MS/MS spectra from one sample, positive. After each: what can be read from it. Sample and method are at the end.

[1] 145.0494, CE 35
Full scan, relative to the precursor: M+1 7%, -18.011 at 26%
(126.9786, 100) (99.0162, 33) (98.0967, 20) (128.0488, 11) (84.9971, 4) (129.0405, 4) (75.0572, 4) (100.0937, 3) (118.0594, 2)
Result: Ion formula probably C6H9O4+. This scan alone may not settle the call. Some main peaks are unassigned, so the spectrum may be mixed. Eluted at 8.6 min.

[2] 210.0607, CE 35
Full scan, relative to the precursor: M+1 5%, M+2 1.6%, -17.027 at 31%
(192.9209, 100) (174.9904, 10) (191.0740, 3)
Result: Likely inorganic or metal-containing ion. This scan alone may not settle the call. Confidence 0.78. Eluted at 8.7 min.

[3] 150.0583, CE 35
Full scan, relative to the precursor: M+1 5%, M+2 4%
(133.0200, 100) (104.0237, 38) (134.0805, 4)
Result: Ion formula probably C5H12NO2S+. Eluted at 8.7 min.

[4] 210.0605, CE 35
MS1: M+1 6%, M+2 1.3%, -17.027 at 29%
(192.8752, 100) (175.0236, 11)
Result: Likely inorganic or metal-containing ion. This scan alone may not settle the call. Confidence 0.78. Eluted at 8.8 min.

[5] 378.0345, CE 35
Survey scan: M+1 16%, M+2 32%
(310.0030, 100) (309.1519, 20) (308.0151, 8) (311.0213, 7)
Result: Likely inorganic or metal-containing ion. This scan alone may not settle the call. Confidence 0.78. Eluted at 8.7 min.

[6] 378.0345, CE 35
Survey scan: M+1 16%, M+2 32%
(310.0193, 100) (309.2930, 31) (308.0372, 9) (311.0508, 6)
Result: Likely inorganic or metal-containing ion. This scan alone may not settle the call. Confidence 0.78. Eluted at 8.6 min.

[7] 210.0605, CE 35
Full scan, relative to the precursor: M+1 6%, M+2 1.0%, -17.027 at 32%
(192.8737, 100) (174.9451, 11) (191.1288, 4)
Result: Likely inorganic or metal-containing ion. This scan alone may not settle the call. Confidence 0.78. Eluted at 8.7 min.

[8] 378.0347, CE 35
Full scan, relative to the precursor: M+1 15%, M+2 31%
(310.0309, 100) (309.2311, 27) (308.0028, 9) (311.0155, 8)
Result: Likely inorganic or metal-containing ion. This scan alone may not settle the call. Confidence 0.78. Eluted at 8.7 min.

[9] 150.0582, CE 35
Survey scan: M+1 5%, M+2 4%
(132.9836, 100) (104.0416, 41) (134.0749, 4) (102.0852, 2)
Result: The ion is C5H12NO2S+. This scan alone may not settle the call. Some main peaks are unassigned, so the spectrum may be mixed. Eluted at 8.7 min.

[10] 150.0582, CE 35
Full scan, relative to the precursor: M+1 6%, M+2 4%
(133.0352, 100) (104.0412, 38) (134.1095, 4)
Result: The ion is C5H12NO2S+. This scan alone may not settle the call. Eluted at 8.6 min.

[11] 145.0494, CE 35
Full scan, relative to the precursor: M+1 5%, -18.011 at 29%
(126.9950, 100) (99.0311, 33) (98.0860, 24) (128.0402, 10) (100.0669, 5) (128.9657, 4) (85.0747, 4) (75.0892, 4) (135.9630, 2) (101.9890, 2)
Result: Ion formula probably C6H9O4+. This scan alone may not settle the call. Some main peaks are unassigned, so the spectrum may be mixed. Eluted at 8.6 min.

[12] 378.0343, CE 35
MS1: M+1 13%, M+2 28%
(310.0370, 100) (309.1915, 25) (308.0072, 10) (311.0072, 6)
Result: Likely inorganic or metal-containing ion. This scan alone may not settle the call. Confidence 0.78. Eluted at 8.7 min.

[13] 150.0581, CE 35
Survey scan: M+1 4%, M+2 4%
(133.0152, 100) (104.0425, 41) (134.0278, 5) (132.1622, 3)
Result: The ion is C5H12NO2S+. This scan alone may not settle the call. Some main peaks are unassigned, so the spectrum may be mixed. Eluted at 8.7 min.

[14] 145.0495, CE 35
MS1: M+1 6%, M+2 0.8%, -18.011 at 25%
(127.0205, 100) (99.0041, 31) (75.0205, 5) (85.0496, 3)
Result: Ion formula probably C6H9O4+. This scan alone may not settle the call. Some main peaks are unassigned, so the spectrum may be mixed. Eluted at 8.7 min.

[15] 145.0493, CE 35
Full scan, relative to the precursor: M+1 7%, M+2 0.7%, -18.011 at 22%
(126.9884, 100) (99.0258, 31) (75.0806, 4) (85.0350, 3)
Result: Ion formula probably C6H9O4+. This scan alone may not settle the call. Some main peaks are unassigned, so the spectrum may be mixed. Eluted at 8.7 min.

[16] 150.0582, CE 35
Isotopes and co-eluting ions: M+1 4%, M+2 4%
(133.0329, 100) [C5H9O2S+ (NH3 lost)] (104.1174, 38) (134.1147, 4) (102.0351, 2)
Result: The ion is C5H12NO2S+. This scan alone may not settle the call. Confidence 0.96. Eluted at 8.8 min.

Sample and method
Listed for the study as a whole: Jatropha curcas, blank sample
Mass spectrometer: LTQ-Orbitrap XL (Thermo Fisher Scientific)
This injection: organism: Jatropha curcas; isolate: KDRI2022_SE15_JC0001; tissue: fruit; dev stage: stage 1 (female flower-buds)
Study: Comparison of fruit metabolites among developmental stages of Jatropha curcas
